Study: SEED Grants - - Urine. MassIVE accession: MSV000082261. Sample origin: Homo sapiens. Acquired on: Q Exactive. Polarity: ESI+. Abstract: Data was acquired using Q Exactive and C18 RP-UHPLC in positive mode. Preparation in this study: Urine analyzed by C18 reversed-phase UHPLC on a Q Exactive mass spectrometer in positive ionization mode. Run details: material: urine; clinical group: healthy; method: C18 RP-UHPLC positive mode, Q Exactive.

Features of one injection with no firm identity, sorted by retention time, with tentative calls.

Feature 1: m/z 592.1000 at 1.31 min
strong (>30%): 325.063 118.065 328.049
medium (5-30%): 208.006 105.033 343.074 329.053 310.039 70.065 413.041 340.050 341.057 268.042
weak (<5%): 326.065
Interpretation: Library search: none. Formula: undetermined. Low-mass fragments fit 118.065 C8H8N+, 70.065 C4H8N+.

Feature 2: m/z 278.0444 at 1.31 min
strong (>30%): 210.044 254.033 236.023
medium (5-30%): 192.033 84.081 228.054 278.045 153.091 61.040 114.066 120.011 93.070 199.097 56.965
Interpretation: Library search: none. Formula: undetermined. Low-mass fragments fit 93.070 C7H9+, 84.081 C5H10N+. Possible markers: 84.081 (lysine or pipecolate immonium).

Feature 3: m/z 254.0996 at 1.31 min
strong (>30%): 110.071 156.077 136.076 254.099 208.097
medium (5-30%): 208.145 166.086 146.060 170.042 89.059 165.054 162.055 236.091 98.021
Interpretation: Tentative composition C10H17NNaO5+. Another ion of the same compound would help confirm this.

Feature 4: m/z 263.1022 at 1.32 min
strong (>30%): 70.029 [C3H4NO+] 188.071 [C11H10NO2+] 189.102 [C11H13N2O+] 132.081 [C9H10N+] 217.097 [C12H13N2O2+] 146.060 [C9H8NO+] 172.076 [C11H10NO+]
medium (5-30%): 120.081 [C8H10N+] 70.065 [C4H8N+] 245.092 [C13H13N2O3+] 132.066 [C5H10NO3+] 202.047 61.040 86.060 [C4H8NO+]
Interpretation: Likely formula C13H14N2O4 ([M+H]+, ion C13H15N2O4+). Class: Carboxylic acids and derivatives. A better scan would help confirm this.
Structure candidates for C13H14N2O4 [M+H]+, most likely first: O=C(O)CC1NC(=O)C(Cc2ccccc2)NC1=O 21%; 2-(3-amino-2,5-dioxopyrrolidin-1-yl)-3-phenylpropanoic acid, NC1CC(=O)N(C(Cc2ccccc2)C(=O)O)C1=O 4%; 6-amino-3-benzyl-1,4-oxazocane-2,5,8-trione, NC1CC(=O)OC(=O)C(Cc2ccccc2)NC1=O 4%; 5-benzyl-1-methyl-3,6-dioxopiperazine-2-carboxylic acid, CN1C(=O)C(Cc2ccccc2)NC(=O)C1C(=O)O 3%; other 68%

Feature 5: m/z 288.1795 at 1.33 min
strong (>30%): 85.065 [C5H9O+] 288.180 [precursor]
medium (5-30%): 130.050 [C5H8NO3+] 99.080 [C6H11O+] 85.028 [C4H5O2+] 130.086 [C6H12NO2+] 229.107 [C11H17O5+] 145.086 [C7H13O3+] 84.044 [C4H6NO+] 60.081 [C3H10N+] 127.075 [C7H11O2+] 129.066 147.076 123.080 [C8H11O+]
Interpretation: Likely formula C14H25NO5 ([M+H]+, ion C14H26NO5+).
Structure candidates for C14H25NO5 [M+H]+, most likely first: C[N+](C)(C)CC(CC(=O)[O-])OC(=O)CC1CCCCO1 (in silico) 9%; other 91%

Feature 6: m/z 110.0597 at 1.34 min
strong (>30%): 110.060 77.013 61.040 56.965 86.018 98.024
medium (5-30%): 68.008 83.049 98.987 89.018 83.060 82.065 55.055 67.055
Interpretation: Tentative composition C6H8NO+. Much of the strong signal is not assigned to this ion.

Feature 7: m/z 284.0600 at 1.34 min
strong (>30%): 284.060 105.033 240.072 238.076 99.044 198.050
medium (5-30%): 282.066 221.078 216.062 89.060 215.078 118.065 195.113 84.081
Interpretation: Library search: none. Formula: undetermined. Low-mass fragments fit 118.065 C8H8N+, 99.044 C5H7O2+, 89.060 C4H9O2+, 84.081 C5H10N+. Possible markers: 89.060 (polyethylene glycol unit), 84.081 (lysine or pipecolate immonium).

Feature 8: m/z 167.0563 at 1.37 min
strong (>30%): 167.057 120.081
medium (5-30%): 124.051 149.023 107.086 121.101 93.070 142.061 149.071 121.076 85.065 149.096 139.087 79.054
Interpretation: Likely formula C6H6N4O2 ([M+H]+, ion C6H7N4O2+).

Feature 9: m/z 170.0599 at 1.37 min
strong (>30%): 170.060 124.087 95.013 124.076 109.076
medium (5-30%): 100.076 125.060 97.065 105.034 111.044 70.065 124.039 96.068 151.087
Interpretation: Tentative composition C11H8NO+. Much of the strong signal is not assigned to this ion.

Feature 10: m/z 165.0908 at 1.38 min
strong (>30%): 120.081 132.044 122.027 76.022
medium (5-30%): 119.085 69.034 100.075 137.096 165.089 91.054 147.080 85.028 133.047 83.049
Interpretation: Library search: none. Formula: undetermined. Precursor loses H2O to 147.080, CO to 137.096, CH2O2 to 119.085. Low-mass fragments fit 120.081 C8H10N+, 119.085 C9H11+, 91.054 C7H7+, 85.028 C4H5O2+, 83.049 C5H7O+, 69.034 C4H5O+. Possible markers: 120.081 (phenylalanine immonium), 91.054 (benzyl or tropylium).

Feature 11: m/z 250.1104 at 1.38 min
strong (>30%): 122.027 [C3H8NO2S+] 164.038 [C5H10NO3S+]
medium (5-30%): 69.070 [C5H9+] 76.022 [C2H6NS+] 118.032 [C4H8NOS+] 208.005 146.027 [C5H8NO2S+] 233.093
weak (<5%): 103.058 [C5H11S+] 121.065 225.032 105.001 149.060 61.040
Interpretation: Likely formula C10H19NO4S ([M+H]+, ion C10H20NO4S+). Class: Carboxylic acids and derivatives.
Structure candidates for C10H19NO4S [M+H]+, most likely first: N-acetylfelinine*, CC(=O)NC(CSC(C)(C)CCO)C(=O)O 18%; other 82%

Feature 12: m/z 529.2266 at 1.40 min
strong (>30%): 265.116 287.100
medium (5-30%): 130.050 [C5H8NO3+] 248.089 169.058 123.053 152.032 270.073 151.048 288.103
weak (<5%): 266.119 129.066 84.044 147.076
Interpretation: Tentative composition C26H33N4O8+.

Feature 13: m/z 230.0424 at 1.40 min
strong (>30%): 70.065 [C4H8N+]
medium (5-30%): 132.065 [C5H10NO3+] 230.042 [precursor] 105.033 [C7H5O+] 137.060 126.091 185.128 83.049 [C5H7O+] 142.086 184.097 86.097 [C5H12N+] 61.040 109.065 [C7H9O+] 71.069
Interpretation: Tentative composition C7H13KNO5+.

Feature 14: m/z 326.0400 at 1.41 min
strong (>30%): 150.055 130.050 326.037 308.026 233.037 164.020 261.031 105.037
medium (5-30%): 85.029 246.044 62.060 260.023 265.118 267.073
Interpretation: Probably not a sample metabolite as such: calcium adduct ion, CaC15H14N2O2S+.

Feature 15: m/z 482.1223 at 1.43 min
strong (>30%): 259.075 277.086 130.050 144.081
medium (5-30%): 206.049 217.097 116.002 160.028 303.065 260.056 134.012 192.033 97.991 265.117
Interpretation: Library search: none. Formula: undetermined. Low-mass fragments fit 144.081 C10H10N+, 130.050 C5H8NO3+.

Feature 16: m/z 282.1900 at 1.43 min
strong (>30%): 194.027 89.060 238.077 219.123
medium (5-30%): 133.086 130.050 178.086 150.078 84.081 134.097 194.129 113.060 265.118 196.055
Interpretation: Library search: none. Formula: undetermined. Low-mass fragments fit 134.097 C9H12N+, 89.060 C4H9O2+, 84.081 C5H10N+. Possible markers: 89.060 (polyethylene glycol unit), 84.081 (lysine or pipecolate immonium).

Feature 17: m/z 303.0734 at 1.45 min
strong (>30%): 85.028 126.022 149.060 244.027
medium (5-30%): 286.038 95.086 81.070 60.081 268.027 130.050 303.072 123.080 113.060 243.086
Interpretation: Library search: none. Formula: undetermined. Low-mass fragments fit 130.050 C5H8NO3+, 113.060 C6H9O2+, 95.086 C7H11+, 85.028 C4H5O2+, 81.070 C6H9+, 60.081 C3H10N+. Possible markers: 85.028 (the acylcarnitine marker).

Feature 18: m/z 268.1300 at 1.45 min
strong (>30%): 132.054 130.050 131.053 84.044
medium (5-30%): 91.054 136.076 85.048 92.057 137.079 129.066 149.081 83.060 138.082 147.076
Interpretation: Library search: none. Formula: undetermined. Low-mass fragments fit 147.076 C5H11N2O3+, 136.076 C8H10NO+, 130.050 C5H8NO3+, 129.066 C5H9N2O2+, 91.054 C7H7+, 84.044 C4H6NO+, 83.060 C4H7N2+. Possible markers: 136.076 (tyrosine immonium), 91.054 (benzyl or tropylium), 84.044 (glutamate or glutamine fragment).

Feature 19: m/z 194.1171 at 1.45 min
strong (>30%): 194.117 [precursor] 135.044 [C8H7O2+]
medium (5-30%): 133.101 [C10H13+] 120.044 [C7H6NO+] 147.063 58.066 [C3H8N+] 89.060 91.054 [C7H7+] 61.040 134.060 [C8H8NO+] 70.065 [C4H8N+] 148.075 [C9H10NO+] 146.060 [C9H8NO+] 149.059 [C9H9O2+]
Interpretation: Likely formula C11H15NO2 ([M+H]+, ion C11H16NO2+).

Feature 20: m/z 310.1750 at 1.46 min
strong (>30%): 130.050 [C5H8NO3+]
medium (5-30%): 265.118 [C13H17N2O4+] 129.066 [C5H9N2O2+] 136.076 [C8H10NO+] 84.044 [C4H6NO+] 147.076 [C5H11N2O3+] 91.054 [C7H7+] 248.091
weak (<5%): 247.107 [C13H15N2O3+] 101.071 83.060
Interpretation: Tentative composition C15H24N3O4+. Class: Carboxylic acids and derivatives.

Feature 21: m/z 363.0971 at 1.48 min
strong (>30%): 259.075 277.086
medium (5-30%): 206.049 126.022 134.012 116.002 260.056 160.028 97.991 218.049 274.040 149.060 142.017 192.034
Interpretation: Probably not a sample metabolite as such: calcium adduct ion, CaC14H19N4O5+.

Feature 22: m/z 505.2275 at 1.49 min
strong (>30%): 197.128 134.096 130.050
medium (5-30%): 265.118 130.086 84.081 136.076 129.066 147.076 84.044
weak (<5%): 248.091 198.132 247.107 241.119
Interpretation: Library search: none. Formula: undetermined. Low-mass fragments fit 147.076 C5H11N2O3+, 134.096 C9H12N+, 130.086 C6H12NO2+, 130.050 C5H8NO3+, 129.066 C5H9N2O2+, 84.081 C5H10N+, 84.044 C4H6NO+.

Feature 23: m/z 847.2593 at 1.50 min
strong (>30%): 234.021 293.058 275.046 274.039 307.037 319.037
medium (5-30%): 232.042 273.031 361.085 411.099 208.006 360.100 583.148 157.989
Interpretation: [2M+Na]+ of C15H20N6O8; best candidate, uncertain: N6-Threonylcarbamoyladenosine, CC(O)C(NC(=O)Nc1ncnc2c1ncn2C1OC(CO)C(O)C1O)C(=O)O. Another ion of the same compound would help confirm this.

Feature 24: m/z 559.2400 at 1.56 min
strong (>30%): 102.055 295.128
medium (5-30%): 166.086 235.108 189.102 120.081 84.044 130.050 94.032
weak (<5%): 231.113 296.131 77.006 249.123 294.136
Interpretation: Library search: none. Formula: undetermined. Low-mass fragments fit 130.050 C5H8NO3+, 120.081 C8H10N+, 102.055 C4H8NO2+, 84.044 C4H6NO+.

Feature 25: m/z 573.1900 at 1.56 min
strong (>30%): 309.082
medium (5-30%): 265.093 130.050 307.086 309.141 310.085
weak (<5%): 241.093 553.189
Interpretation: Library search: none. Formula candidates: C28H33N2O9S+, score 0.13. Low-mass fragments fit 130.050 C5H8NO3+.

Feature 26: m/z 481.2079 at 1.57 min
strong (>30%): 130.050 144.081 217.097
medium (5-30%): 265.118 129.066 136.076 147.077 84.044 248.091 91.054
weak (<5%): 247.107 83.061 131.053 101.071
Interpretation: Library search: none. Formula candidates: C25H29N4O6+, score 0.19. Low-mass fragments fit 147.077 C5H11N2O3+, 144.081 C10H10N+, 136.076 C8H10NO+, 130.050 C5H8NO3+, 129.066 C5H9N2O2+, 91.054 C7H7+, 84.044 C4H6NO+.

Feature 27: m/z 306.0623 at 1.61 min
strong (>30%): 131.049 [C9H7O+] 229.016 [C9H9O5S+] 289.037 [C11H13O7S+] 149.060 [C9H9O2+]
medium (5-30%): 144.081 209.081 [C11H13O4+] 117.070 [C9H9+] 163.075 [C10H11O2+] 245.091 191.070 203.082 170.060 243.031 [C10H11O5S+] 123.044 [C7H7O2+]
Interpretation: Tentative composition C11H16NO7S+.

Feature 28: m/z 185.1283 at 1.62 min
strong (>30%): 126.091 [C7H12NO+]
medium (5-30%): 125.107 [C7H13N2+] 185.128 [precursor] 143.118 [C7H15N2O+] 139.075 [C8H11O2+] 98.060 [C5H8NO+] 95.085 [C7H11+] 100.076 [C5H10NO+] 121.065 [C8H9O+]
weak (<5%): 93.070 [C7H9+] 85.029 [C4H5O2+] 149.071 109.065 127.095
Interpretation: Likely formula C9H16N2O2 ([M+H]+, ion C9H17N2O2+).
Structure candidates for C9H16N2O2 [M+H]+, most likely first: N-[3-(2-oxopyrrolidin-1-yl)propyl]acetamide, CC(=O)NCCCN1CCCC1=O 47%; other 53%

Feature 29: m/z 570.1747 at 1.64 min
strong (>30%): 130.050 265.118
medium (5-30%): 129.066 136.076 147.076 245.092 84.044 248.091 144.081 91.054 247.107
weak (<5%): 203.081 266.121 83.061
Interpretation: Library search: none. Formula: undetermined. Low-mass fragments fit 147.076 C5H11N2O3+, 144.081 C10H10N+, 130.050 C5H8NO3+, 129.066 C5H9N2O2+, 91.054 C7H7+, 84.044 C4H6NO+.
